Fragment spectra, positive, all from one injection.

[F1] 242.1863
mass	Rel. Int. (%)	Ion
84.046	8
84.081	24	C5H10N+
85.040	14	C3H5N2O+
86.097	14	C5H12N+
102.055	6	C4H8NO2+
112.075	7	C6H10NO+
113.035	7	C4H5N2O2+
113.106	28	C6H13N2+
120.008	7
129.101	22	C6H13N2O+
131.070	6
132.079	10
133.084	13
141.101	39	C7H13N2O+
148.053	9
152.141	18
155.115	11
169.099	7
170.098	9
178.099	7
179.094	19
197.111	9
197.166	16
225.159	66	C12H21N2O2+ loss of NH3
226.165	9
235.122	6
238.157	6
242.187	100	precursor
-> Ion C12H24N3O2+, likely [M+H]+ of C12H23N3O2; structure open. Estimated probability 0.79. tR 0.6 min.
Possible structures for C12H23N3O2 [M+H]+ (probability): 3-(4-aminobutyl)-6-(2-methylpropyl)piperazine-2,5-dione, CC(C)CC1NC(=O)C(CCCCN)NC1=O: 0.27; 3-(4-aminobutyl)-6-[(2S)-butan-2-yl]piperazine-2,5-dione, CCC(C)C1NC(=O)C(CCCCN)NC1=O (in silico): 0.08; not listed: 0.65

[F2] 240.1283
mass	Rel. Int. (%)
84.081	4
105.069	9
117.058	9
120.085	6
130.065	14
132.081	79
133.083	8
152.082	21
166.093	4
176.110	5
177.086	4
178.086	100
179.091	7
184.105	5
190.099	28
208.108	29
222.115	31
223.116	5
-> By mass alone: 132.081 C9H10N+. tR 0.6 min.

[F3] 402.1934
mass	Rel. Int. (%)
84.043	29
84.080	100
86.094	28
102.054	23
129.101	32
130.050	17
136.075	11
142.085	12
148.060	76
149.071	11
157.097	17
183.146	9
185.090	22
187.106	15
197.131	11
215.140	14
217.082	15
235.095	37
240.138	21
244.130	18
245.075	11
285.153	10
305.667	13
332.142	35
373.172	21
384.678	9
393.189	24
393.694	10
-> Mass differences fit C6H10O5 to 240.138. By mass alone: 130.050 C5H8NO3+, 102.054 C4H8NO2+, 84.080 C5H10N+. Possible markers: 84.080 (lysine or pipecolate immonium). tR 0.7 min.

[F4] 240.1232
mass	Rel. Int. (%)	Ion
86.096	7	C5H12N+
105.070	15	C8H9+
117.057	12	C8H7N+•
120.016	4
120.080	9	C8H10N+
129.102	5
130.067	13
132.080	100	C9H10N+
133.083	9
141.104	9
170.105	9
176.106	12	C11H14NO+ loss of CH2O2 + H2O
178.087	52	C10H12NO2+ loss of C2H6O2
181.105	5
198.089	6
220.087	4
222.114	20
223.111	4
225.163	5
234.068	5
-> Tentatively CC(NC(Cc1ccccc1)C(=O)O)C(O)O or a related isomer (C12H17NO4, [M+H]+). Class: Carboxylic acids and derivatives. Estimated probability 0.66. tR 0.7 min.
Possible structures for C12H17NO4 [M+H]+ (probability): CC(NC(Cc1ccccc1)C(=O)O)C(O)O: 0.49; 2-(2,3-dihydroxypropylamino)-3-phenylpropanoic acid, O=C(O)C(Cc1ccccc1)NCC(O)CO: 0.10; 3-hydroxy-2-[(2-hydroxy-2-phenylethyl)amino]butanoic acid, CC(O)C(NCC(O)c1ccccc1)C(=O)O: 0.08; not listed: 0.33

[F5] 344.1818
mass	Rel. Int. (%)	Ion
84.045	10
84.081	14	C5H10N+
86.096	11	C5H12N+
110.071	4	C5H8N3+
116.073	6
118.087	5	C5H12NO2+
129.099	5
173.088	8
183.112	10	C9H15N2O2+
199.107	65	C9H15N2O3+
200.105	7	C13H14NO+
215.139	19	C10H19N2O3+
227.103	100	C10H15N2O4+
228.108	18
229.119	43	C10H17N2O4+
247.128	17	C10H19N2O5+ loss of C5H7NO
326.173	8
342.201	8
344.180	79	precursor
-> Tentatively Pro-Glu-Val, CC(C)C(NC(=O)C(CCC(=O)O)NC(=O)C1CCCN1)C(=O)O or a related isomer (C15H25N3O6, [M+H]+). Class: Carboxylic acids and derivatives. Estimated probability 0.61. tR 0.7 min.
Possible structures for C15H25N3O6 [M+H]+ (probability): Pro-Glu-Val, CC(C)C(NC(=O)C(CCC(=O)O)NC(=O)C1CCCN1)C(=O)O: 0.61; not listed: 0.39

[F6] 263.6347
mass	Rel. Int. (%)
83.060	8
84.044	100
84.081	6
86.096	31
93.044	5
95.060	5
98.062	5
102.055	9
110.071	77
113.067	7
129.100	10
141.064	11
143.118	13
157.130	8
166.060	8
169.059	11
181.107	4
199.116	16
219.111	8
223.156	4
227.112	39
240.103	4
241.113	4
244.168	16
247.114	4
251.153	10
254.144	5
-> Unknown. tR 0.7 min.

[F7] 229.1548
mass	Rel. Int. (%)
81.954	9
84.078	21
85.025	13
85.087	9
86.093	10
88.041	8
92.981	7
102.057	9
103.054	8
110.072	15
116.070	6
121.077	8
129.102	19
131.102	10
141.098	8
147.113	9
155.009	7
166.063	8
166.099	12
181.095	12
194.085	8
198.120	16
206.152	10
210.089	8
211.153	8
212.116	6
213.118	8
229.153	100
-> The ion is C11H21N2O3+. A better scan would help confirm this. tR 0.6 min.

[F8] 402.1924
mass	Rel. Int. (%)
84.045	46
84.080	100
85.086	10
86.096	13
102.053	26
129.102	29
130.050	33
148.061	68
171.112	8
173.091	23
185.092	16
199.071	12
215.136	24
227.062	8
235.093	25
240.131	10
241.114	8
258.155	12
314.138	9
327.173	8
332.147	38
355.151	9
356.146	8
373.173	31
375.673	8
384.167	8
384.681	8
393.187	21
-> By mass alone: 86.096 C5H12N+, 84.080 C5H10N+, 84.045 C4H6NO+. Possible markers: 84.080 (lysine or pipecolate immonium), 84.045 (glutamate or glutamine fragment). tR 0.7 min.

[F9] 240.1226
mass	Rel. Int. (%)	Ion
79.057	5
103.056	9
105.069	5	C8H9+
117.055	11	C5H9O3+
120.079	10
130.063	8
132.080	100	C9H10N+
133.083	7
134.096	4	C9H12N+
141.100	4
150.093	5
176.108	10
177.137	4
178.086	69	C10H12NO2+ loss of C2H6O2
179.086	5
222.112	20	C12H16NO3+ loss of H2O
223.112	6
225.156	7
235.106	4
-> Tentatively CC(NC(Cc1ccccc1)C(=O)O)C(O)O or a related isomer (C12H17NO4, [M+H]+). Class: Carboxylic acids and derivatives. Estimated probability 0.66. tR 0.7 min.
Possible structures for C12H17NO4 [M+H]+ (probability): CC(NC(Cc1ccccc1)C(=O)O)C(O)O: 0.49; 2-(2,3-dihydroxypropylamino)-3-phenylpropanoic acid, O=C(O)C(Cc1ccccc1)NCC(O)CO: 0.10; 3-hydroxy-2-[(2-hydroxy-2-phenylethyl)amino]butanoic acid, CC(O)C(NCC(O)c1ccccc1)C(=O)O: 0.08; not listed: 0.33

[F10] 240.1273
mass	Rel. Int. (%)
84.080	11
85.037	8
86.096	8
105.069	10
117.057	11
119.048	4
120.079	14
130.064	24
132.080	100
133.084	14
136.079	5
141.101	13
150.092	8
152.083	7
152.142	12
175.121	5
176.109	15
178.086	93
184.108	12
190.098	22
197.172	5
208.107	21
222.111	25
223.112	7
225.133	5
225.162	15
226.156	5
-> By mass alone: 132.080 C9H10N+, 105.069 C8H9+, 86.096 C5H12N+, 84.080 C5H10N+. tR 0.6 min.

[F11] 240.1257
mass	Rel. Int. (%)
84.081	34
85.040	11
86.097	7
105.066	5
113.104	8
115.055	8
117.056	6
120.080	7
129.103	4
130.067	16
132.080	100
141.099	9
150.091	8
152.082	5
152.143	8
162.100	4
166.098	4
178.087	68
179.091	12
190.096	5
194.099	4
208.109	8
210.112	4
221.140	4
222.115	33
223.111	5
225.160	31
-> Mass differences fit H2O to 222.115. By mass alone: 152.143 C10H18N+, 132.080 C9H10N+, 120.080 C8H10N+, 86.097 C5H12N+, 84.081 C5H10N+. Possible markers: 84.081 (lysine or pipecolate immonium). tR 0.6 min.

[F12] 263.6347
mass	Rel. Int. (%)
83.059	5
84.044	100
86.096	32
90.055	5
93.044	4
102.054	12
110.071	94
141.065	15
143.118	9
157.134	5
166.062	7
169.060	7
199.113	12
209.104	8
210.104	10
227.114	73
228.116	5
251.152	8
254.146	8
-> No annotation. tR 0.7 min.

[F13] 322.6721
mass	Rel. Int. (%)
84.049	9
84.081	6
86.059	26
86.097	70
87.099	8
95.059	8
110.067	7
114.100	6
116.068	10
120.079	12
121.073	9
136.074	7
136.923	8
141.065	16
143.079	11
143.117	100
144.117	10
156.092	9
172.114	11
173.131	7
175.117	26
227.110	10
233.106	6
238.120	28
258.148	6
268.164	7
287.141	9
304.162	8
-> By mass alone: 86.097 C5H12N+, 86.059 C4H8NO+, 84.081 C5H10N+. Possible markers: 86.097 (leucine or isoleucine immonium). tR 0.6 min.

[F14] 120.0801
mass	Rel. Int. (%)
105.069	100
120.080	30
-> The ion is C8H10N+. tR 0.6 min.

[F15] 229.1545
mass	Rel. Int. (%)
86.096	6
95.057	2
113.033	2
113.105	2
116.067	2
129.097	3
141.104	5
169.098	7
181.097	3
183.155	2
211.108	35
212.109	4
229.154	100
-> The ion is C11H21N2O3+. A better scan would help confirm this. tR 0.7 min.

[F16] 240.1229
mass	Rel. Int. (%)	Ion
79.054	8	C6H7+
84.045	6	C4H6NO+
84.081	8	C5H10N+
91.055	5	C7H7+
95.040	4
105.069	7	C8H9+
117.054	6	C5H9O3+
120.080	8	C8H10N+
128.058	4
130.065	23	C9H8N+
132.080	100	C9H10N+
150.090	12	C9H12NO+ loss of C3H6O3
151.982	7
176.106	8	C11H14NO+ loss of CH2O2 + H2O
178.087	69	C10H12NO2+ loss of C2H6O2
179.093	6
222.109	16
223.112	4
223.134	5
-> Tentatively CC(NC(Cc1ccccc1)C(=O)O)C(O)O or a related isomer (C12H17NO4, [M+H]+). Class: Carboxylic acids and derivatives. Estimated probability 0.65. tR 0.7 min.
Possible structures for C12H17NO4 [M+H]+ (probability): CC(NC(Cc1ccccc1)C(=O)O)C(O)O: 0.48; 2-(2,3-dihydroxypropylamino)-3-phenylpropanoic acid, O=C(O)C(Cc1ccccc1)NCC(O)CO: 0.10; 3-hydroxy-2-[(2-hydroxy-2-phenylethyl)amino]butanoic acid, CC(O)C(NCC(O)c1ccccc1)C(=O)O: 0.08; not listed: 0.34

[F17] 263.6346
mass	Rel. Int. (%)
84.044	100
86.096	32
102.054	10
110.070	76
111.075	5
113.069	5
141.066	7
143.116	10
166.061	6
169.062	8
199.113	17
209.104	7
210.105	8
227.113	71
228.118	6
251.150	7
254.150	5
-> Not annotated. tR 0.7 min.

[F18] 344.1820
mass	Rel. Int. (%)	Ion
84.081	36	C5H10N+
86.096	27	C5H12N+
110.070	59	C5H8N3+
127.086	9	C6H11N2O+
128.071	10	C6H10NO2+
129.100	23
130.083	12
143.116	9
169.101	9	C13H13+
173.093	33	C10H11N3+•
184.114	9
197.095	19	C14H13O+
199.106	42	C9H15N2O3+
204.111	9
217.130	9
226.160	9
227.102	46	C10H15N2O4+
228.101	9	C14H14NO2+
229.117	35	C10H17N2O4+
230.118	27	C14H16NO2+
244.165	22	C11H22N3O3+
247.130	12
262.141	9
266.158	10	C11H24NO6+ loss of C4H2N2
288.151	32
322.845	9
326.167	10
344.182	100	precursor
-> Ion C15H26N3O6+, likely [M+H]+ of C15H25N3O6; structure open. Estimated probability 0.88. tR 0.7 min.

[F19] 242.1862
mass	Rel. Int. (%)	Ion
84.047	5
84.080	27	C5H10N+
85.041	7
86.096	30	C5H12N+
96.081	4	C6H10N+
113.038	5	C9H5+
113.106	12	C6H13N2+
129.103	7
130.065	7	C9H8N+
131.063	6
132.083	11
133.083	13
141.065	6	C6H9N2O2+
141.102	37	C7H13N2O+
152.140	17
169.096	4	C8H13N2O2+ loss of C4H11N
177.107	4
178.081	4
179.089	10
180.139	4
181.099	4
197.165	23	C11H21N2O+ loss of CH3NO
225.160	92	C12H21N2O2+ loss of NH3
226.165	12
242.186	100	precursor
-> Ion C12H24N3O2+, likely [M+H]+ of C12H23N3O2; structure open. Estimated probability 0.71. tR 0.6 min.
Possible structures for C12H23N3O2 [M+H]+ (probability): 3-(4-aminobutyl)-6-(2-methylpropyl)piperazine-2,5-dione, CC(C)CC1NC(=O)C(CCCCN)NC1=O: 0.40; 3-(4-aminobutyl)-6-[(2S)-butan-2-yl]piperazine-2,5-dione, CCC(C)C1NC(=O)C(CCCCN)NC1=O (in silico): 0.10; not listed: 0.50

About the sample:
Organism listed for the study: Homo sapiens
Mass spectrometer: maXis
Run details: setting: aerobic; material: culture supernatant; extract: SPE, 100% methanol elution; medium: reinforced clostridial medium; method: C18 reverse phase, positive ESI, maXis Impact HD; strain: Escherichia coli MS 119-7
Dataset: HMP cultures full set
Keywords: bacteria, cultures, gut
